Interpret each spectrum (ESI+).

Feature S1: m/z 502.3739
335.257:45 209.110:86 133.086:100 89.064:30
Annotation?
The ion is C27H52NO7+. Much of the strong signal is not assigned to this ion. tR 7.2 min.

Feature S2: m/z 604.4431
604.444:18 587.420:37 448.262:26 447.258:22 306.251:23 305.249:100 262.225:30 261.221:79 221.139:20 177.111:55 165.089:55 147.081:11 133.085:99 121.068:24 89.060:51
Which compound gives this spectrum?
Likely formula C32H58O9 ([M+NH4]+, ion C32H62NO9+). Confidence 0.90. tR 7.9 min.
Candidates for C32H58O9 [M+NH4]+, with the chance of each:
- 0.07 CCCCCCCCCCc1ccc(OCCOCCOCCOCCOCCOCCOCCOCCO)cc1 (in silico)
- 0.04 CCCCCCCC(C)(C)c1ccc(OCCOCCOCCOCCOCCOCCOCCOCCO)cc1 (in silico)
- 0.89 something else
Fragment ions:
- 147.081 C10H11O+
- 261.221 C18H29O+
- 447.258 C22H39O9+
- 604.444 C32H62NO9+ precursor

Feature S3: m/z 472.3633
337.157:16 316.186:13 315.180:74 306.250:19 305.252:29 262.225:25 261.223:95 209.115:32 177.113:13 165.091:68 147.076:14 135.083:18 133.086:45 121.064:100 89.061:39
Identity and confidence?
The ion is C26H50NO6+. A better scan would help confirm this. tR 7.9 min.

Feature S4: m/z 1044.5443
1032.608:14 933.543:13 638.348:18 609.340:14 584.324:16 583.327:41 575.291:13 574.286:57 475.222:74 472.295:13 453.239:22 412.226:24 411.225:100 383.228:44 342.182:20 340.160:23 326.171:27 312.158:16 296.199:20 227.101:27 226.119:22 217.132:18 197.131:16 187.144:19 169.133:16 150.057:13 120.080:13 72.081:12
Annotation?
Low-mass fragments fit 169.133 C9H17N2O+, 72.081 C4H10N+. tR 5.6 min.

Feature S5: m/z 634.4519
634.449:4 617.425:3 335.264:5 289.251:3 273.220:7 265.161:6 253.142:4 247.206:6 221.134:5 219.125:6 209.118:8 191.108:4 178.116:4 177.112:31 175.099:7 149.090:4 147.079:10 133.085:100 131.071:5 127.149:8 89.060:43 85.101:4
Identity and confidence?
Tentatively Nonoxynol-9, CCCCCCCCCc1ccc(OCCOCCOCCOCCOCCOCCOCCOCCOCCO)cc1 (C33H60O10, [M+NH4]+). Confidence 0.52. tR 7.1 min.
Candidates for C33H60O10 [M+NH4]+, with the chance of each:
- 0.52 Nonoxynol-9, CCCCCCCCCc1ccc(OCCOCCOCCOCCOCCOCCOCCOCCOCCO)cc1
- 0.04 CCC(C)CCC(CC)c1ccc(OCCOCCOCCOCCOCCOCCOCCOCCOCCO)cc1
- 0.44 something else
Fragment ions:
- 89.060 C4H9O2+
- 131.071 C6H11O3+
- 133.085 C6H13O3+
- 177.112 C8H17O4+
- 209.118 C12H17O3+
- 247.206 C17H27O+
- 253.142 C14H21O4+
- 273.220 C19H29O+
- 634.449 C33H64NO10+ precursor

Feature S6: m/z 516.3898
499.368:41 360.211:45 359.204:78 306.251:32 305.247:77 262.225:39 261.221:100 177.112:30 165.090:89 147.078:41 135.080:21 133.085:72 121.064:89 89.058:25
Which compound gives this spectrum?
Likely formula C28H50O7 ([M+NH4]+, ion C28H54NO7+). tR 7.9 min.

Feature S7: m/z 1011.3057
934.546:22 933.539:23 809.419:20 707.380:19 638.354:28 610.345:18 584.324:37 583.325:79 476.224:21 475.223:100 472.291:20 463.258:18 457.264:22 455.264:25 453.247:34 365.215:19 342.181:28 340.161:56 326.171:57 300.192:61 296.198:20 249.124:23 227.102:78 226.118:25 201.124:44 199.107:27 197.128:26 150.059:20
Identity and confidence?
No annotation. tR 5.5 min.

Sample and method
Source given for the study: food metagenome
Acquired on: maXis
Study design: Global FoodOmics survey of thousands of food and beverage samples, ethanol-extracted and profiled by untargeted LC-MS/MS. It includes a cider fermentation time series of apple juice and skin sampled over fermentation days across orchards and apple varieties.
Sample metadata: extract: ethanol-water; material: food; method: C18 reverse phase, positive ESI, maXis Impact HD
Dataset: GFOP - Food - Plate1-26;28
Accession: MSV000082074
